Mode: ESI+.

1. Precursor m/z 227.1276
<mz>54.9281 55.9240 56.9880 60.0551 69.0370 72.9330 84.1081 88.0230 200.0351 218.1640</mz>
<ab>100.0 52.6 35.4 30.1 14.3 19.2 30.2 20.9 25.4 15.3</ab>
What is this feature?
Best ion formula, uncertain: C12H19O4+. Some main peaks are unassigned, so the spectrum may be mixed. Observed at 57.1 min.

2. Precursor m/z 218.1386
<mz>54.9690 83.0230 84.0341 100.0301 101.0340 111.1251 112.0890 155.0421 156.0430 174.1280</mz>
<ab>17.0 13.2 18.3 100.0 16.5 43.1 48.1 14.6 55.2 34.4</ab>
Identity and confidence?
Best ion formula, uncertain: C10H20NO4+. Some main peaks are unassigned, so the spectrum may be mixed. Observed at 57.1 min.

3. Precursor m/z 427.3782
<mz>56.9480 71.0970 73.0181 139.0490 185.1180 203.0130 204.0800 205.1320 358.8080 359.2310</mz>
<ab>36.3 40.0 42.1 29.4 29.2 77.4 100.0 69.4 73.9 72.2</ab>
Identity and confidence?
Composition C26H51O4+; not identified further. A better scan would help confirm this. Some main peaks are unassigned, so the spectrum may be mixed. Observed at 57.1 min.

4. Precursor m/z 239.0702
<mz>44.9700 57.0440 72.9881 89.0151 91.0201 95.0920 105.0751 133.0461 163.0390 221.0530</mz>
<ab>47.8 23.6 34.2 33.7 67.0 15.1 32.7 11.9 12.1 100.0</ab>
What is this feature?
No confident match or formula. Observed at 57.1 min.

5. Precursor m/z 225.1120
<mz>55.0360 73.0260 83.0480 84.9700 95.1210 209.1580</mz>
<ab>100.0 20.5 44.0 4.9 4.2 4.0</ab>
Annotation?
Composition C12H17O4+; not identified further. A better scan would help confirm this. Some main peaks are unassigned, so the spectrum may be mixed. Observed at 57.1 min.

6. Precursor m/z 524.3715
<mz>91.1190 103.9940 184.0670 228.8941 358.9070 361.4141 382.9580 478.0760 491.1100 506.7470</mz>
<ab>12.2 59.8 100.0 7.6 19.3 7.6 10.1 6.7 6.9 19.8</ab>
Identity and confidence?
Best ion formula, uncertain: C26H55NO7P+. Some main peaks are unassigned, so the spectrum may be mixed. Observed at 57.1 min.

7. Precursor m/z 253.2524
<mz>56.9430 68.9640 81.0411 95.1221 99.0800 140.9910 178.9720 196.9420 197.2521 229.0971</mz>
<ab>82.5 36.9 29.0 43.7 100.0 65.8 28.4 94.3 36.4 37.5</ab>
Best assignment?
Best ion formula, uncertain: C17H33O+. Some main peaks are unassigned, so the spectrum may be mixed. Observed at 57.1 min.

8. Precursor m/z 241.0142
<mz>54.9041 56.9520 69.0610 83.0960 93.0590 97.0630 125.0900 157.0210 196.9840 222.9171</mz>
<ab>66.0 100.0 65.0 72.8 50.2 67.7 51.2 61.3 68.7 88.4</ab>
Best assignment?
No confident match or formula. Observed at 57.1 min.

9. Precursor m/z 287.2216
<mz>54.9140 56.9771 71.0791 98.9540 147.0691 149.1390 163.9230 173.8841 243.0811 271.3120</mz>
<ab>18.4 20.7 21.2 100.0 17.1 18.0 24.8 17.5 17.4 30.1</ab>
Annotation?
Best ion formula, uncertain: C16H31O4+. Some main peaks are unassigned, so the spectrum may be mixed. Observed at 57.1 min.

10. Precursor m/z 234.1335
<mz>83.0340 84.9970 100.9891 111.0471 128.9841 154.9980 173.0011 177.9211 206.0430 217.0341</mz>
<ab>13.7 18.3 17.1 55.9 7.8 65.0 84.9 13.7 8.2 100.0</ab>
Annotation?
Best ion formula, uncertain: C10H20NO5+. Another ion of the same compound would help confirm this. Some main peaks are unassigned, so the spectrum may be mixed. Observed at 57.1 min.

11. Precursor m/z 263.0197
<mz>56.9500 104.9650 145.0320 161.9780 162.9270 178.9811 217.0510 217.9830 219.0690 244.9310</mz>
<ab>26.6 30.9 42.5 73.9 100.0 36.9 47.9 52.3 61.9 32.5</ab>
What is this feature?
Unassigned. Observed at 57.1 min.

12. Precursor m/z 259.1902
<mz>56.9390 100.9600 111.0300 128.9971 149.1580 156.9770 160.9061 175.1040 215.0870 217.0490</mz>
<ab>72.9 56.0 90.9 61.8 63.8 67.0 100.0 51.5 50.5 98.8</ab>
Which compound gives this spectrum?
Best ion formula, uncertain: C14H27O4+. Another ion of the same compound would help confirm this. Some main peaks are unassigned, so the spectrum may be mixed. Observed at 57.1 min.

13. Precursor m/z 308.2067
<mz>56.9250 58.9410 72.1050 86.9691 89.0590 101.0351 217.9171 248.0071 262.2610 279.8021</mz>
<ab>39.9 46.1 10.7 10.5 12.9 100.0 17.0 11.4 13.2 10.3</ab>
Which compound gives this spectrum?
No confident match or formula. Observed at 57.1 min.

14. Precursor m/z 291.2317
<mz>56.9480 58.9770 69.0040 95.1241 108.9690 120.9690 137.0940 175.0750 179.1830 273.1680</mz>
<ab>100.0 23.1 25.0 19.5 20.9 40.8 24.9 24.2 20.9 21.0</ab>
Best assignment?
Best ion formula, uncertain: C19H31O2+. Some main peaks are unassigned, so the spectrum may be mixed. Observed at 57.1 min.

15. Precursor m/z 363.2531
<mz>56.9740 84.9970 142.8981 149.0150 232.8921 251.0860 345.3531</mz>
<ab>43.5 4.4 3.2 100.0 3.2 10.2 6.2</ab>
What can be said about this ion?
Composition C22H35O4+; not identified further. A better scan would help confirm this. Some main peaks are unassigned, so the spectrum may be mixed. Observed at 57.1 min.

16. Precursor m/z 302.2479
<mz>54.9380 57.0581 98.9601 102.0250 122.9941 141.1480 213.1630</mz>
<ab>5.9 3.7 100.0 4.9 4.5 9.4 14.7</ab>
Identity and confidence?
Best ion formula, uncertain: C20H32NO+. Some main peaks are unassigned, so the spectrum may be mixed. Observed at 57.1 min.

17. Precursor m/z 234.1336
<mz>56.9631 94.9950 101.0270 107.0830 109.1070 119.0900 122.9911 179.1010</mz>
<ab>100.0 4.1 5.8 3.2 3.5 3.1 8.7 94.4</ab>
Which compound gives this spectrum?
Best ion formula, uncertain: C10H20NO5+. Some main peaks are unassigned, so the spectrum may be mixed. Observed at 57.1 min.

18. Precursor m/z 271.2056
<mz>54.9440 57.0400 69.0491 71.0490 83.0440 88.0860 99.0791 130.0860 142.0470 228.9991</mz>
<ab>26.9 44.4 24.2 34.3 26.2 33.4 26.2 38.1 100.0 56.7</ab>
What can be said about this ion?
No annotation. Observed at 57.1 min.

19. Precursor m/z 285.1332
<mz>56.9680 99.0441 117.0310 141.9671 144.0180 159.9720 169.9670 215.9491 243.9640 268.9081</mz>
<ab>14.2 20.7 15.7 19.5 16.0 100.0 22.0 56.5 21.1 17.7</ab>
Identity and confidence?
Best ion formula, uncertain: C14H21O6+. Another ion of the same compound would help confirm this. Some main peaks are unassigned, so the spectrum may be mixed. Observed at 57.1 min.

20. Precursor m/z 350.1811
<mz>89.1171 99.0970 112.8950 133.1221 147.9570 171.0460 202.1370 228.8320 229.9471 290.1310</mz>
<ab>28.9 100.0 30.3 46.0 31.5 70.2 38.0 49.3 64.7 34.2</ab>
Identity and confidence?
No annotation. Observed at 57.1 min.

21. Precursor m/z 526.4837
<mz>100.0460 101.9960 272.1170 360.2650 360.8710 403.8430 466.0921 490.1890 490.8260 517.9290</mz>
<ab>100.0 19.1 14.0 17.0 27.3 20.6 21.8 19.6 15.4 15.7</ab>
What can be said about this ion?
Best ion formula, uncertain: C32H64NO4+. A better scan would help confirm this. Some main peaks are unassigned, so the spectrum may be mixed. Observed at 57.1 min.

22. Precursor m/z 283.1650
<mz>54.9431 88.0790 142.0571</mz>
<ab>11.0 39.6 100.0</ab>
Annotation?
Best ion formula, uncertain: C14H23N2O4+. A better scan would help confirm this. Some main peaks are unassigned, so the spectrum may be mixed. Observed at 57.1 min.

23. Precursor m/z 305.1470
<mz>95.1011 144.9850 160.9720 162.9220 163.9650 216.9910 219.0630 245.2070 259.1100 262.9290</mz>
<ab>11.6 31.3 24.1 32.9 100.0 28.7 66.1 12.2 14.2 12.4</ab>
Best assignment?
Best ion formula, uncertain: C14H22N2NaO4+. Another ion of the same compound would help confirm this. Some main peaks are unassigned, so the spectrum may be mixed. Observed at 57.1 min.

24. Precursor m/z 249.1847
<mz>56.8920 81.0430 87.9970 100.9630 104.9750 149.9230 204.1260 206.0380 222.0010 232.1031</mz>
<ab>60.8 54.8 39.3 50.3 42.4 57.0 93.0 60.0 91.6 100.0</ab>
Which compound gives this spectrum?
Precursor loses C2H7N to 204.1260. Observed at 57.1 min.

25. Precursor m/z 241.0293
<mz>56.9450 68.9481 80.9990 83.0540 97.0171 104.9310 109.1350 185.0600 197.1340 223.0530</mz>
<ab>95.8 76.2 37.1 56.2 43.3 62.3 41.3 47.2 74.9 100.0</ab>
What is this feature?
No confident match or formula. Observed at 57.1 min.

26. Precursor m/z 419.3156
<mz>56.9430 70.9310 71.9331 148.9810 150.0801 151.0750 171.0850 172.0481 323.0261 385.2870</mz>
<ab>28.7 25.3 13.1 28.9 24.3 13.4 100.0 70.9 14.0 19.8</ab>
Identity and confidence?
Best ion formula, uncertain: C26H43O4+. Some main peaks are unassigned, so the spectrum may be mixed. Observed at 57.1 min.

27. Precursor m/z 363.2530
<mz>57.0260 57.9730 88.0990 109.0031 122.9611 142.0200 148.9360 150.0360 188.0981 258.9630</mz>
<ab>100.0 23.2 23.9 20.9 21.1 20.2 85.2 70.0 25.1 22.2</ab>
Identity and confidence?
Best ion formula, uncertain: C22H35O4+. Some main peaks are unassigned, so the spectrum may be mixed. Observed at 57.1 min.

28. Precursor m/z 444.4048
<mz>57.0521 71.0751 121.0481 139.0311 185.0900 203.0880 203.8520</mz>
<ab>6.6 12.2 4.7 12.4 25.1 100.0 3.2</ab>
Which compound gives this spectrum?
Composition C26H54NO4+; not identified further. A better scan would help confirm this. Some main peaks are unassigned, so the spectrum may be mixed. Observed at 57.1 min.

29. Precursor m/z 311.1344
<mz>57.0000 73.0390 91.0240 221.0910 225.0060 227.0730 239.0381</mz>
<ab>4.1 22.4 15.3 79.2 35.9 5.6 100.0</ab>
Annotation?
Reads as siloxane background ion. A better scan would help confirm this. Confidence 0.93. Observed at 57.2 min.

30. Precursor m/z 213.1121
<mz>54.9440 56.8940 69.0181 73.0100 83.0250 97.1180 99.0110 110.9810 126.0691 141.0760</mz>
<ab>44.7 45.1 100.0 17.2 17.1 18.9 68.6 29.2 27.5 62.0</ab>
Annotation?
No confident match or formula. Observed at 57.2 min.

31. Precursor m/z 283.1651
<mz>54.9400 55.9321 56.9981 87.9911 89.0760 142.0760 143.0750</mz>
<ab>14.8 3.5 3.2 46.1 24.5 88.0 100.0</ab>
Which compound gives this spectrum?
Best ion formula, uncertain: C14H23N2O4+. A better scan would help confirm this. Some main peaks are unassigned, so the spectrum may be mixed. Observed at 57.2 min.

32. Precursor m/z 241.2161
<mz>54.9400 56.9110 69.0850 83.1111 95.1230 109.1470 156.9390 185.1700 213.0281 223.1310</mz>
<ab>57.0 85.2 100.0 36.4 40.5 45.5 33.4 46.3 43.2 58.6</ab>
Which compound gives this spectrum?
Best ion formula, uncertain: C15H29O2+. Some main peaks are unassigned, so the spectrum may be mixed. Observed at 57.2 min.

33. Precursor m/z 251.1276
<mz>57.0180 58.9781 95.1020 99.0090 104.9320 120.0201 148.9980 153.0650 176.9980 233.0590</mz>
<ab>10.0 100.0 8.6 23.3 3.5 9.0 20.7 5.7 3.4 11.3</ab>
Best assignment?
Composition C14H19O4+; not identified further. A better scan would help confirm this. Some main peaks are unassigned, so the spectrum may be mixed. Observed at 57.2 min.

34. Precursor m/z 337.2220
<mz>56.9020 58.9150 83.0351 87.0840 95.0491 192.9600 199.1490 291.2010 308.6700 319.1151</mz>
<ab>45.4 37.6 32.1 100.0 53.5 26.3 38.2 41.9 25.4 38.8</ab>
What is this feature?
No confident match or formula. Observed at 57.2 min.

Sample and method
Organism or sample type: Homo sapiens
Acquired on: Orbitrap Eclipse
Preparation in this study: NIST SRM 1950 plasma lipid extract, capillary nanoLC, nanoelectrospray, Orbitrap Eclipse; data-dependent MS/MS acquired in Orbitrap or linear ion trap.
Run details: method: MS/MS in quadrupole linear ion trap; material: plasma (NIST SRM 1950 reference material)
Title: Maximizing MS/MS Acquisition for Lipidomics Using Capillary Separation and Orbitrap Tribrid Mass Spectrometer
